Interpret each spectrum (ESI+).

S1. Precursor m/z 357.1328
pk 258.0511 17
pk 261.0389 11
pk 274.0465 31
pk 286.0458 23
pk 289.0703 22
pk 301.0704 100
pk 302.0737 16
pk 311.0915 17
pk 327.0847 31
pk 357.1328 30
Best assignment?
Ion C20H21O6+, likely [M+H]+ of C20H20O6; structure open. Estimated probability 0.76. Eluted at 269 s.
Annotated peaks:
- 258.0511 C14H10O5+•
- 261.0389 C13H9O6+ loss of C7H12
- 274.0465 C14H10O6+•
- 286.0458 C15H10O6+•
- 289.0703 C15H13O6+ loss of C5H8
- 301.0704 C16H13O6+ loss of C4H8
- 311.0915 C18H15O5+ loss of C2H6O
- 327.0847 C18H15O6+ loss of C2H6
- 357.1328 C20H21O6+ precursor

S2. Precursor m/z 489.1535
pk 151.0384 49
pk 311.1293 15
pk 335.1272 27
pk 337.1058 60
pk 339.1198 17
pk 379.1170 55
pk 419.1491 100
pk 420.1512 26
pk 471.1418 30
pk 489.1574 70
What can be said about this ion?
Tentative composition C28H25O8+. Estimated probability 0.59. Eluted at 270 s.
Annotated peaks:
- 151.0384 C8H7O3+
- 311.1293 C19H19O4+ loss of C9H6O4
- 335.1272 C21H19O4+ loss of C7H6O4
- 337.1058 C20H17O5+ loss of C8H8O3
- 339.1198 C20H19O5+ loss of C8H6O3
- 379.1170 C22H19O6+ loss of C6H6O2
- 419.1491 C25H23O6+ loss of C3H2O2
- 471.1418 C28H23O7+ loss of H2O
- 489.1574 C28H25O8+ precursor

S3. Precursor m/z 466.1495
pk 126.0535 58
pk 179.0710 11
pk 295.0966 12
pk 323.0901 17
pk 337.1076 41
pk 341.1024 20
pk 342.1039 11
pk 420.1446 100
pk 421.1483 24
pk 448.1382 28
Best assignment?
Ion C25H24NO8+, likely [M+H]+ of C25H23NO8; structure open. Estimated probability 0.75. Eluted at 272 s.
Annotated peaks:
- 126.0535 C6H8NO2+
- 179.0710 C10H11O3+
- 295.0966 C18H15O4+ loss of C7H9NO4
- 323.0901 C19H15O5+ loss of C6H9NO3
- 337.1076 C20H17O5+ loss of C5H7NO3
- 341.1024 C19H17O6+ loss of C6H7NO2
- 420.1446 C24H22NO6+ loss of CH2O2
- 448.1382 C25H22NO7+ loss of H2O

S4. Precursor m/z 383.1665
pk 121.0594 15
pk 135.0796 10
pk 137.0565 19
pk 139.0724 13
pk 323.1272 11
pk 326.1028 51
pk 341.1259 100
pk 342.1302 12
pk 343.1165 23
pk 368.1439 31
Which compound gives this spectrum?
No confident formula. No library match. Eluted at 272 s.

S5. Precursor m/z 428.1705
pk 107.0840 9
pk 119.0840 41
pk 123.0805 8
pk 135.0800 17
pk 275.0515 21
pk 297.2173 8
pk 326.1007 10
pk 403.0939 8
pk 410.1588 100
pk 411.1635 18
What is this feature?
Tentative composition C23H26NO7+. Estimated probability 0.87. Eluted at 272 s.
Annotated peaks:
- 123.0805 C8H11O+
- 135.0800 C9H11O+
- 326.1007 C18H16NO5+ loss of C5H10O2
- 410.1588 C23H24NO6+ loss of H2O

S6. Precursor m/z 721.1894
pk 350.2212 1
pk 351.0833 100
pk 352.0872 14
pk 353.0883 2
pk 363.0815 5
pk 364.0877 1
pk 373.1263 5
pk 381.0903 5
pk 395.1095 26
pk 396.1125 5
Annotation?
Formula candidates: C40H33O13+ (97% of fragment height); C23H37N4O22+ (100% of fragment height). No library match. Eluted at 278 s.

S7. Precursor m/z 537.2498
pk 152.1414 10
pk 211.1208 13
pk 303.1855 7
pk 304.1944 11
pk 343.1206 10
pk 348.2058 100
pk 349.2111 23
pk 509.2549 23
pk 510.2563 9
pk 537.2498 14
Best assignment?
Precursor loses CO to 509.2549. No confident formula. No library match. Eluted at 285 s.

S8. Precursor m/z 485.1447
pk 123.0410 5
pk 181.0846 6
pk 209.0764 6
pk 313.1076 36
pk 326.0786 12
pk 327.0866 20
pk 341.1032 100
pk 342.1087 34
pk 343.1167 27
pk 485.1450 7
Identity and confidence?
Tentative composition C25H25O10+. Estimated probability 0.51. Eluted at 288 s.
Annotated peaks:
- 181.0846 C10H13O3+
- 313.1076 C18H17O5+ loss of C7H8O5
- 326.0786 C18H14O6+•
- 327.0866 C18H15O6+ loss of C7H10O4
- 341.1032 C19H17O6+ loss of C6H8O4
- 343.1167 C19H19O6+ loss of C6H6O4
- 485.1450 C25H25O10+ precursor

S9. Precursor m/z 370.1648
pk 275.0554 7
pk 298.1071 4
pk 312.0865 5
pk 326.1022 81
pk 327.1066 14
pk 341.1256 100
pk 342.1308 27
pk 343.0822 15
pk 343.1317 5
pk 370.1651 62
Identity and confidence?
Ion C21H24NO5+, likely [M+H]+ of C21H23NO5; structure open. Estimated probability 0.72. Eluted at 290 s.
Annotated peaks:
- 298.1071 C17H16NO4+ loss of C4H8O
- 312.0865 C17H14NO5+ loss of C4H10
- 326.1022 C18H16NO5+ loss of C3H8
- 341.1256 C19H19NO5+•
- 370.1651 C21H24NO5+ precursor

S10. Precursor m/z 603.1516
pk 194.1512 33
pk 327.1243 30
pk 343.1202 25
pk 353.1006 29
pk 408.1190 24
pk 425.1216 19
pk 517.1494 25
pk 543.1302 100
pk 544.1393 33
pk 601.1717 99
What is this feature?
Precursor loses C2H4O2 to 543.1302, C3H2O3 to 517.1494. No confident formula. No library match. Eluted at 291 s.

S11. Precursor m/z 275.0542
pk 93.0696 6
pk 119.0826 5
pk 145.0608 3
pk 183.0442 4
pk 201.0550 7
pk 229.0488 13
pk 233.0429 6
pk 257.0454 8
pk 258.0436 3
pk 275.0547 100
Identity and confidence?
Ion formula C14H11O6+; adduct and structure open. May be an in-source fragment. Eluted at 294 s.

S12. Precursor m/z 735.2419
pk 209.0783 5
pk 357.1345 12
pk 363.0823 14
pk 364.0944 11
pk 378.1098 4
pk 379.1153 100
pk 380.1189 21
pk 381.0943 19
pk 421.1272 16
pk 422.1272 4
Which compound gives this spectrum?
Tentative composition C40H40NaO12+. Estimated probability 0.58. Eluted at 299 s.
Annotated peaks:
- 209.0783 C9H14NaO4+
- 357.1345 C20H21O6+

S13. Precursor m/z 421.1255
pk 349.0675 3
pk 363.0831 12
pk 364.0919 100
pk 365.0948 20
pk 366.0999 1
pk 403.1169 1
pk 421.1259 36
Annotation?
[M+Na]+ of C22H22O7; best candidate, uncertain: COc1cc(C=C2Oc3c(ccc(OCC(C)=O)c3C)C2=O)cc(OC)c1OC. Class: Aurone flavonoids. Estimated probability 0.57. Eluted at 299 s.
Ranked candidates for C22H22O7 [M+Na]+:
- COc1cc(C=C2Oc3c(ccc(OCC(C)=O)c3C)C2=O)cc(OC)c1OC: 0.57
- something else: 0.43

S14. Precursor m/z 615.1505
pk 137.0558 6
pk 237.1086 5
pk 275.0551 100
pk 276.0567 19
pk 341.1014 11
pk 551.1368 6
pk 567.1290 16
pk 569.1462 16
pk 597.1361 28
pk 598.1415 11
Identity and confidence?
Precursor loses H2O to 597.1361, CH2O2 to 569.1462. Formula candidates: C21H31N2O19+ (91% of fragment height). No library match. Eluted at 304 s.

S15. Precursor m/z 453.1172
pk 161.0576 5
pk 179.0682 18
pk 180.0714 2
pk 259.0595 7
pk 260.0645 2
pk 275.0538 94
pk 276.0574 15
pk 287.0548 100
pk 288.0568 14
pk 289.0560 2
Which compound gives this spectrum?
Tentative composition C24H21O9+. Estimated probability 0.74. Eluted at 308 s.
Annotated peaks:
- 259.0595 C14H11O5+ loss of C10H10O4
- 275.0538 C14H11O6+ loss of C10H10O3
- 287.0548 C15H11O6+ loss of C9H10O3

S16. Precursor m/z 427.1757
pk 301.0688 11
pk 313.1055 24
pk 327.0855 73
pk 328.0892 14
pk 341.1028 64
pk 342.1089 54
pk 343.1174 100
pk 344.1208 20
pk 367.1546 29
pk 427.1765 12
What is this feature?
Ion C24H27O7+, likely [M+H]+ of C24H26O7; structure open. Estimated probability 0.75. Eluted at 322 s.
Annotated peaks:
- 301.0688 C16H13O6+ loss of C8H14O
- 313.1055 C18H17O5+ loss of C6H10O2
- 327.0855 C18H15O6+ loss of C6H12O
- 341.1028 C19H17O6+ loss of C5H10O
- 342.1089 C19H18O6+•
- 343.1174 C19H19O6+ loss of C5H8O
- 367.1546 C22H23O5+ loss of C2H4O2
- 427.1765 C24H27O7+ precursor

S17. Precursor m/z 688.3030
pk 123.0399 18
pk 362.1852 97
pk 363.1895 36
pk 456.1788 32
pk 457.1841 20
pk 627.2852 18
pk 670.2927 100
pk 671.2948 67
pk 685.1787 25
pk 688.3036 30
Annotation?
Precursor loses H2O to 670.2927. Formula candidates: C41H42N3O7+ (88% of fragment height). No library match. Eluted at 327 s.

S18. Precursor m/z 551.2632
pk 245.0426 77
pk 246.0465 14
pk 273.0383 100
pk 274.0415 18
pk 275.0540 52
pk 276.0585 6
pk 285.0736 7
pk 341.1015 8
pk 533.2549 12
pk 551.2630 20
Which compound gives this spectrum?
Tentative composition C32H39O8+. Estimated probability 0.51. Eluted at 329 s.
Annotated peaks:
- 245.0426 C13H9O5+
- 273.0383 C14H9O6+
- 275.0540 C14H11O6+
- 285.0736 C16H13O5+
- 341.1015 C19H17O6+
- 533.2549 C32H37O7+ loss of H2O
- 551.2630 C32H39O8+ precursor

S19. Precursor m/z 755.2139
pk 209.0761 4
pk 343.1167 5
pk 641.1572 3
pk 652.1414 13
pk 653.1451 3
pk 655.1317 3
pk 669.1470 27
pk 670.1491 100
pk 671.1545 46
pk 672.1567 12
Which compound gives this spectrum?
Formula candidates: C32H39N2O19+ (100% of fragment height). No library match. Eluted at 330 s.

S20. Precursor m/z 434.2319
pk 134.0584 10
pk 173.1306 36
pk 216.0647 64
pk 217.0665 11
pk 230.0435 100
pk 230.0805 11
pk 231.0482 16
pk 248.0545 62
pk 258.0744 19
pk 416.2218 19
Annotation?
Ion C27H32NO4+, likely [M+H]+ of C27H31NO4; structure open. Estimated probability 0.88. Eluted at 330 s.
Annotated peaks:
- 216.0647 C12H10NO3+
- 230.0435 C12H8NO4+
- 230.0805 C13H12NO3+
- 258.0744 C14H12NO4+ loss of C13H20
- 416.2218 C27H30NO3+ loss of H2O
Ranked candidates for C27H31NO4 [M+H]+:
- Ilicicolin H, CC=CC1C(C(=O)c2c(O)ncc(-c3ccc(O)cc3)c2O)C=C(C)C2CCC(C)CC21: 0.50
- CC1CCC2C(C=CC(C)C2(C)C=CC(=O)c2c(O)c(-c3ccc(O)cc3)c[nH]c2=O)C1: 0.08
- something else: 0.42

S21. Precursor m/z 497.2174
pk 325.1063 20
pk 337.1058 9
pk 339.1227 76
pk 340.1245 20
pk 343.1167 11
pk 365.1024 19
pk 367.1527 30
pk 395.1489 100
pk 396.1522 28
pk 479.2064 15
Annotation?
Tentative composition C28H33O8+. Estimated probability 0.76. Eluted at 338 s.
Annotated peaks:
- 325.1063 C19H17O5+ loss of C9H16O3
- 337.1058 C20H17O5+ loss of C8H16O3
- 339.1227 C20H19O5+ loss of C8H14O3
- 343.1167 C19H19O6+ loss of C9H14O2
- 365.1024 C21H17O6+ loss of C7H16O2
- 367.1527 C22H23O5+ loss of C6H10O3
- 395.1489 C23H23O6+ loss of C5H10O2
- 479.2064 C28H31O7+ loss of H2O

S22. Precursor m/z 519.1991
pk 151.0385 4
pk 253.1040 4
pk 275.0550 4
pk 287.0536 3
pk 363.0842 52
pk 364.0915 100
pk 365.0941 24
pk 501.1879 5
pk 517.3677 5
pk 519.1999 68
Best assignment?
Tentative composition C28H32NaO8+. Estimated probability 0.53. Eluted at 338 s.
Annotated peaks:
- 501.1879 C28H30NaO7+ loss of H2O
- 519.1999 C28H32NaO8+ precursor

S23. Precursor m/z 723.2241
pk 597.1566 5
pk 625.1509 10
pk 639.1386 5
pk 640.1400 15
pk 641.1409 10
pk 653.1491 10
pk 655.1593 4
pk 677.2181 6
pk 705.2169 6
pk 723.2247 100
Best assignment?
Precursor loses CH2O2 to 677.2181, C5H8 to 655.1593. Formula candidates: C32H39N2O17+ (97% of fragment height). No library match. Eluted at 342 s.

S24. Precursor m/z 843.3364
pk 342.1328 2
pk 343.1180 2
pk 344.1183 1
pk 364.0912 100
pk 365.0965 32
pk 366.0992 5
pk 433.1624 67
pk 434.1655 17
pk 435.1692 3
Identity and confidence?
Tentative composition C48H52NaO12+. Estimated probability 0.78. Eluted at 344 s.

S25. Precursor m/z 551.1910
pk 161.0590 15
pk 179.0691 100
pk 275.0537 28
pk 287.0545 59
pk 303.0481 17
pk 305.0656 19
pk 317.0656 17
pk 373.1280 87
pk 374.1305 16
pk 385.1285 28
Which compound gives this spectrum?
[M+H]+ of C30H30O10; a weak lead is Erabulenol B, COc1c(O)c2c3c(c1O)C(=O)C1(O)C(=C3C(C)=C(Cc3c(O)c(C)cc(C(C)=O)c3O)C2=O)OC(C)C1(C)C or something close to it. Estimated probability 0.50. Eluted at 349 s.
Annotated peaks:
- 161.0590 C10H9O2+
- 179.0691 C10H11O3+
- 275.0537 C14H11O6+
- 287.0545 C15H11O6+
- 303.0481 C15H11O7+
- 305.0656 C15H13O7+
- 317.0656 C16H13O7+
- 373.1280 C20H21O7+ loss of C10H10O3
- 385.1285 C21H21O7+ loss of C9H10O3
Ranked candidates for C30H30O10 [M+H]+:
- Erabulenol B, COc1c(O)c2c3c(c1O)C(=O)C1(O)C(=C3C(C)=C(Cc3c(O)c(C)cc(C(C)=O)c3O)C2=O)OC(C)C1(C)C: 0.39
- something else: 0.61

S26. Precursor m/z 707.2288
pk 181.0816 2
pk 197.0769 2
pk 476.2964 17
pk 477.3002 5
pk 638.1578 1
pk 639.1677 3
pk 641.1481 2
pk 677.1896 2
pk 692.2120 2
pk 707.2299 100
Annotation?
Precursor loses C5H8 to 639.1677. No confident formula. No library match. Eluted at 351 s.

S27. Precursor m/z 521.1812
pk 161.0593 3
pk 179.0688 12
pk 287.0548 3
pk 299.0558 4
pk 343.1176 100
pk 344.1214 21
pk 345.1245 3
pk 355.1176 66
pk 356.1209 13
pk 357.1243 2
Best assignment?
Formula candidates: C29H29O9+ (97% of fragment height). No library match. Eluted at 355 s.

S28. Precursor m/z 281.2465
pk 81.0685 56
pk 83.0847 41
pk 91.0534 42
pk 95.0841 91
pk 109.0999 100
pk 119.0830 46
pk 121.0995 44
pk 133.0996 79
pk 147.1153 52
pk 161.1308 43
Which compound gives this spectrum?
Ion formula C18H33O2+; adduct and structure open. Eluted at 362 s.

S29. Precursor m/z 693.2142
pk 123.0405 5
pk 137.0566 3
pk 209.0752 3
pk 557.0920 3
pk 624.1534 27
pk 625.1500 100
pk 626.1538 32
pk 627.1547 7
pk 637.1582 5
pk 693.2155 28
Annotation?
Precursor loses C5H8 to 625.1500. Formula candidates: C31H37N2O16+ (87% of fragment height). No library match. Eluted at 363 s.

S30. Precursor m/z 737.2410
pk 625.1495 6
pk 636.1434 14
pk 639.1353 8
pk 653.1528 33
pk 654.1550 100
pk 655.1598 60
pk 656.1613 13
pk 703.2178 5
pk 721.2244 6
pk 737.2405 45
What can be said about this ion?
Formula candidates: C33H41N2O17+ (92% of fragment height). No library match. Eluted at 363 s.

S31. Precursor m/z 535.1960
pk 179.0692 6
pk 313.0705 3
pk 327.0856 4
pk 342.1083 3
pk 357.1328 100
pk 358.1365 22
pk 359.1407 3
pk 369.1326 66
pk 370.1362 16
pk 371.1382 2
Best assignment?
Formula candidates: C30H31O9+ (93% of fragment height). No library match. Eluted at 376 s.

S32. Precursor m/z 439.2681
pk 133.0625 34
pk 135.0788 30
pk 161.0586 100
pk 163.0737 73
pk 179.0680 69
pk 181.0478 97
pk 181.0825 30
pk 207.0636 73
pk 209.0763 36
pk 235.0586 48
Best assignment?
Tentative composition C24H39O7+. This scan alone may not settle the call. Eluted at 384 s.

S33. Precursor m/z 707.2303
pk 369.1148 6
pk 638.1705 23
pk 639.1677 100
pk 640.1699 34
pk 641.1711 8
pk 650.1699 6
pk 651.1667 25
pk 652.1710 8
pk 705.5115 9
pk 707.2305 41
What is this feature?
Precursor loses C4H8 to 651.1667, C5H8 to 639.1677. No confident formula. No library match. Eluted at 387 s.

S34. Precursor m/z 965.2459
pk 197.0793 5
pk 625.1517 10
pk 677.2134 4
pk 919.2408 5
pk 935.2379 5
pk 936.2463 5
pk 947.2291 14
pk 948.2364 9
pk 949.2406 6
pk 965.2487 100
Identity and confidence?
Precursor loses H2O to 947.2291, CH2O to 935.2379, CH2O2 to 919.2408. No confident formula. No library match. Eluted at 389 s.

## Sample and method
Sample origin: Penicillium janczewskii
Acquired on: impact HD
Study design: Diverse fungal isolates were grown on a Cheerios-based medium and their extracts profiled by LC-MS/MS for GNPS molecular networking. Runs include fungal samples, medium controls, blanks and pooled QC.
Preparation in this study: Fungi grown on Cheerios-based solid medium, extracted, and analysed by LC-MS/MS on a Bruker impact HD QTOF.
Sample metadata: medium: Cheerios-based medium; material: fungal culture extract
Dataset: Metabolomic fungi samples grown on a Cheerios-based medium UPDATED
Keywords: Metabolomic, fungi, Microbes, Cheerios
Accession: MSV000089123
